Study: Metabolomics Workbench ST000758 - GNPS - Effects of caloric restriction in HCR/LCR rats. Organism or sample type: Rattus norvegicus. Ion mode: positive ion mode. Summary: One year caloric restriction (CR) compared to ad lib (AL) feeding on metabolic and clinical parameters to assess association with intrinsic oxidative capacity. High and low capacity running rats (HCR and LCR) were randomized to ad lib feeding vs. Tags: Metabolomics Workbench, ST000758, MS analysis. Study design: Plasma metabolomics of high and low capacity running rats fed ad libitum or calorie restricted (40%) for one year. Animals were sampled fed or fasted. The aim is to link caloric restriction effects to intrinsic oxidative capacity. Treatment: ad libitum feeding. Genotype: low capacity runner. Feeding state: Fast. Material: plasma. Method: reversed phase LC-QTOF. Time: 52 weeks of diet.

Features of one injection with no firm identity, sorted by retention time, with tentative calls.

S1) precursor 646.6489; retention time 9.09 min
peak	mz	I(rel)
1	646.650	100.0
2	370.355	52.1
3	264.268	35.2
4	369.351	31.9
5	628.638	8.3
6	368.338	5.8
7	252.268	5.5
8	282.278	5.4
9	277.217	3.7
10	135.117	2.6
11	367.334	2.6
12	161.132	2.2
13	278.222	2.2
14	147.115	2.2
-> Ion formula probably C43H84NO2+.

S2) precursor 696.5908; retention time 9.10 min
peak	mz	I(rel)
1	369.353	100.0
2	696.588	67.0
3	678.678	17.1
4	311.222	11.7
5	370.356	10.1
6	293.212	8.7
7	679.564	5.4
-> Formula candidates: C45H78NO4+, score 0.74; C40H78N3O6+, score 0.10. The first would be C45H74O4 as [M+NH4]+. If C45H78NO4+: assigned ions: 679.564 C45H75O4+, 369.353 C27H45+, 311.222 C18H31O4+, 293.212 C18H29O3+.

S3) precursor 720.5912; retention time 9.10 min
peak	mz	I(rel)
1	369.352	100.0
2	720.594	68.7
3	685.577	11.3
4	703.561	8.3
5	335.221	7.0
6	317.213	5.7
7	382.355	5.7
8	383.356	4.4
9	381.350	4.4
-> Tentatively CCCCCC(O)C=CC1C(=O)C=CC1CC=CCCCC(=O)OC1CCC2(C)C(=CCC3C2CCC2(C)C(C(C)CCCC(C)C)CCC32)C1 (C47H74O4, [M+NH4]+). Class: Steroids and steroid derivatives.
Peaks:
  m/z 317.213 C20H29O3+
  m/z 335.221 C20H31O4+
  m/z 369.352 C27H45+
  m/z 381.350 C28H45+
  m/z 685.577 C47H75NO2+•
  m/z 720.594 C47H78NO4+ precursor
Structure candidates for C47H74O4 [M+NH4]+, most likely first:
  CCCCCC(O)C=CC1C(=O)C=CC1CC=CCCCC(=O)OC1CCC2(C)C(=CCC3C2CCC2(C)C(C(C)CCCC(C)C)CCC32)C1 (0.60)
  something else (0.40)

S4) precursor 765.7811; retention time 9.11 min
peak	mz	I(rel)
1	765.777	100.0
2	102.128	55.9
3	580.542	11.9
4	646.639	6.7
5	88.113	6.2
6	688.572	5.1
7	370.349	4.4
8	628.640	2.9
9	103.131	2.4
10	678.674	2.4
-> By mass alone: 102.128 C6H16N+, 88.113 C5H14N+.

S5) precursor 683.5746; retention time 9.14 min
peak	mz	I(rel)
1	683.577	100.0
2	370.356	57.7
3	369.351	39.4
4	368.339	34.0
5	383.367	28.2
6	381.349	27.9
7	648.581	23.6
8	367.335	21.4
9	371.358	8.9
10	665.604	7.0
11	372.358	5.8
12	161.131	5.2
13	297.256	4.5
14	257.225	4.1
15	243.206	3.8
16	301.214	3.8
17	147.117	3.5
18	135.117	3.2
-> Ion formula probably C48H75O2+.

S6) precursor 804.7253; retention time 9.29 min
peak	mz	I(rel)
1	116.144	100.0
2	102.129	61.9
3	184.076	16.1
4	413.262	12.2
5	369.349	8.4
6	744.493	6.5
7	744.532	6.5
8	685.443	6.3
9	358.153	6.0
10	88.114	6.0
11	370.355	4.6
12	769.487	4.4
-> By mass alone: 116.144 C7H18N+, 102.129 C6H16N+.

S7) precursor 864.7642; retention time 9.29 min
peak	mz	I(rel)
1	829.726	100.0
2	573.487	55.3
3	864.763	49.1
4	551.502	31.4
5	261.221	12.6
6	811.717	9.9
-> Ion C53H102NO7+, likely [M+NH4]+ of C53H98O7; structure open. Class: Glycerolipids.
Peaks:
  m/z 261.221 C18H29O+
  m/z 551.502 C35H67O4+
  m/z 811.717 C53H95O5+ (loss of 2 H2O + NH3)
  m/z 829.726 C53H97O6+ (loss of H2O + NH3)
  m/z 864.763 C53H102NO7+ precursor

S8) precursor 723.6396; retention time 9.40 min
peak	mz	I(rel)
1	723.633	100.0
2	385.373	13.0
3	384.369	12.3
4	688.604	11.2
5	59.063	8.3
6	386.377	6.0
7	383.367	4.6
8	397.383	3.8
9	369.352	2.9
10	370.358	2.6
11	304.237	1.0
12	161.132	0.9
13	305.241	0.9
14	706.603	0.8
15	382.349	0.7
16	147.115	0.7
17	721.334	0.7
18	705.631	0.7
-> Losses from the precursor: H2O + NH3 to 688.604. By mass alone: 161.132 C12H17+.

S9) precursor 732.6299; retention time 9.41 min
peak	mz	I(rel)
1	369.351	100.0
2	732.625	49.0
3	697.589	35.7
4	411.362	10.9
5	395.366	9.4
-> Tentatively the lipid CE 22:5;O (C49H78O3, [M+NH4]+).
Peaks:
  m/z 369.351 C27H45+
  m/z 395.366 C29H47+
  m/z 411.362 C29H47O+
  m/z 697.589 C49H77O2+ (loss of H2O + NH3)
  m/z 732.625 C49H82NO3+ precursor

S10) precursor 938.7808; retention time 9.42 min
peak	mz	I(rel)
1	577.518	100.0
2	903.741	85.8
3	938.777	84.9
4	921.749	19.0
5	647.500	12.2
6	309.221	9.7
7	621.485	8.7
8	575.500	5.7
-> Ion formula probably C59H104NO7+.
Peaks:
  m/z 309.221 C22H29O+
  m/z 577.518 C37H69O4+
  m/z 903.741 C59H99O6+ (loss of H2O + NH3)
  m/z 938.777 C59H104NO7+ precursor

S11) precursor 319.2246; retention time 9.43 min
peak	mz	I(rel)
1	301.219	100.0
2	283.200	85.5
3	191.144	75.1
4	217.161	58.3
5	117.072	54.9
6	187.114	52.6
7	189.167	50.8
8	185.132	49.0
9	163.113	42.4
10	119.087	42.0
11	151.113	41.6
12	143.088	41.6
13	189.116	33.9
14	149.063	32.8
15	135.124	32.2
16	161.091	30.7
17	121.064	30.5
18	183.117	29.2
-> Ion formula probably C20H31O3+. This scan alone may not settle the call.

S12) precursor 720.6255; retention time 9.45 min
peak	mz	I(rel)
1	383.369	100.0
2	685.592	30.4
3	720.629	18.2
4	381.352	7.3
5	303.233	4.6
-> Ion C48H82NO3+, likely [M+NH4]+ of C48H78O3; structure open. Class: Steroids and steroid derivatives.
Peaks:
  m/z 303.233 C20H31O2+
  m/z 381.352 C28H45+
  m/z 383.369 C28H47+
  m/z 685.592 C48H77O2+ (loss of H2O + NH3)
  m/z 720.629 C48H82NO3+ precursor

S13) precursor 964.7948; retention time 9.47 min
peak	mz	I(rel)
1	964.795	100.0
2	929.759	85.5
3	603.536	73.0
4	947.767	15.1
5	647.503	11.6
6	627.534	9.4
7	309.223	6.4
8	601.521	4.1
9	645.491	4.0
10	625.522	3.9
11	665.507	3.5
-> Ion formula probably C61H106NO7+.
Peaks:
  m/z 309.223 C22H29O+
  m/z 601.521 C39H69O4+
  m/z 603.536 C39H71O4+
  m/z 625.522 C41H69O4+
  m/z 627.534 C41H71O4+
  m/z 647.503 C43H67O4+
  m/z 929.759 C61H101O6+ (loss of H2O + NH3)
  m/z 947.767 C61H103O7+ (loss of NH3)
  m/z 964.795 C61H106NO7+ precursor

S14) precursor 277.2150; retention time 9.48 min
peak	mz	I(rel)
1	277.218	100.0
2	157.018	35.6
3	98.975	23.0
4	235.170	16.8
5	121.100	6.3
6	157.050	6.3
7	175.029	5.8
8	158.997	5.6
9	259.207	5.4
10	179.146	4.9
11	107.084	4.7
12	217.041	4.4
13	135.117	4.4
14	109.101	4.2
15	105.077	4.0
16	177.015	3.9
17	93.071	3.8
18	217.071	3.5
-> Ion formula probably C18H29O2+.

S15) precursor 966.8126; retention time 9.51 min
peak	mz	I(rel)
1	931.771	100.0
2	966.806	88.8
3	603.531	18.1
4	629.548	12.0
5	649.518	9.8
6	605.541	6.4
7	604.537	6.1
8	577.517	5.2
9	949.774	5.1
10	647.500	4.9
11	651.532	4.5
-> Ion formula probably C59H109NNaO7+. This ion alone may not settle the call.
Peaks:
  m/z 603.531 C37H72NaO4+
  m/z 649.518 C41H70NaO4+
  m/z 651.532 C41H72NaO4+
  m/z 966.806 C59H109NNaO7+ precursor

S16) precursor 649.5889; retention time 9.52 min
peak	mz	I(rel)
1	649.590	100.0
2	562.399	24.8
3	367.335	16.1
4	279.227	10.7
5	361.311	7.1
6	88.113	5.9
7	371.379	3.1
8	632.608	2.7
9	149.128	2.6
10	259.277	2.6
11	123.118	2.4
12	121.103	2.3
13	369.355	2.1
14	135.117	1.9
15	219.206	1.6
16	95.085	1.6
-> By mass alone: 149.128 C6H17N2O2+, 135.117 C10H15+, 95.085 C7H11+, 88.113 C5H14N+.

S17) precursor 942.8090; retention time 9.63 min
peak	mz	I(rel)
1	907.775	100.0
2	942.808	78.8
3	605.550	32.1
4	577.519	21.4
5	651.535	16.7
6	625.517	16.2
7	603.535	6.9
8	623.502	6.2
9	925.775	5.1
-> Ion formula probably C59H108NO7+.
Peaks:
  m/z 577.519 C37H69O4+
  m/z 603.535 C39H71O4+
  m/z 605.550 C39H73O4+
  m/z 625.517 C41H69O4+
  m/z 907.775 C59H103O6+ (loss of H2O + NH3)
  m/z 942.808 C59H108NO7+ precursor

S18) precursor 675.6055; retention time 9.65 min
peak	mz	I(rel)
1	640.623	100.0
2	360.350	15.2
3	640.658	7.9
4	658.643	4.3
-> Ion formula probably C47H79O2+. This scan alone may not settle the call. Much of the strong signal is not assigned to this ion.

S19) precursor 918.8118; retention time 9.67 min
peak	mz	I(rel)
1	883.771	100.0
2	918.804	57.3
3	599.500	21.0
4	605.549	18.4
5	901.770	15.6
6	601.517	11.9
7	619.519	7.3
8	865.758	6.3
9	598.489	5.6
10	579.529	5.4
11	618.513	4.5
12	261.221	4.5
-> Ion formula probably C57H108NO7+.
Peaks:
  m/z 261.221 C18H29O+
  m/z 601.517 C39H69O4+
  m/z 605.549 C39H73O4+
  m/z 618.513 C38H68NO5+
  m/z 883.771 C57H103O6+ (loss of H2O + NH3)
  m/z 918.804 C57H108NO7+ precursor

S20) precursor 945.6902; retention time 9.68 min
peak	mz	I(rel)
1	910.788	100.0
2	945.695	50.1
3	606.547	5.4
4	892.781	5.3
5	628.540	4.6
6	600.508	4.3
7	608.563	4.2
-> Ion formula probably C61H94NaO6+. This ion alone may not settle the call.

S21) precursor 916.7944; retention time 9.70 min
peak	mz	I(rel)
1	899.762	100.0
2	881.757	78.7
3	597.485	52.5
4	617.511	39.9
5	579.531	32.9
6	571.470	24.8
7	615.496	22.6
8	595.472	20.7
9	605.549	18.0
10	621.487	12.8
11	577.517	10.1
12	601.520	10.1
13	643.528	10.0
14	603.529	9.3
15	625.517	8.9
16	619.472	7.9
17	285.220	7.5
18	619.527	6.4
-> Ion formula C57H106NO7+; adduct and structure open.

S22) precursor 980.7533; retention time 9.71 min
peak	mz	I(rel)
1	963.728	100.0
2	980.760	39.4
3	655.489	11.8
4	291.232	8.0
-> Ion formula probably C58H103NNaO9+. This ion alone may not settle the call.
Peaks:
  m/z 291.232 C19H31O2+
  m/z 655.489 C39H68NaO6+
  m/z 963.728 C58H100NaO9+ (loss of NH3)
  m/z 980.760 C58H103NNaO9+ precursor

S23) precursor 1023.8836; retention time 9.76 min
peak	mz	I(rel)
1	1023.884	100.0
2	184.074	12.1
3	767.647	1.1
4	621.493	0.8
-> Ion formula probably C61H120N2O7P+.
Peaks:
  m/z 184.074 C5H15NO4P+
  m/z 767.647 C45H88N2O5P+
  m/z 1023.884 C61H120N2O7P+ precursor

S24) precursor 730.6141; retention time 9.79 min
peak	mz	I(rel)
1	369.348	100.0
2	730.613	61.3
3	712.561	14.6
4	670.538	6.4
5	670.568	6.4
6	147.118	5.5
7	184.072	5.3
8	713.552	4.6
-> Ion formula C49H80NO3+; adduct and structure open. This scan alone may not settle the call.

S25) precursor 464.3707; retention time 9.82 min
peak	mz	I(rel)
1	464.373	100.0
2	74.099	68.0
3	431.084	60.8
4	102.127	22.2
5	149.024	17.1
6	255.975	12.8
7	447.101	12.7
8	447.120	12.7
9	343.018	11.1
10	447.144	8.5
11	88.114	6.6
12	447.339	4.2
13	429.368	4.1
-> Ion formula probably C28H50NO4+. This scan alone may not settle the call. Much of the strong signal is not assigned to this ion.
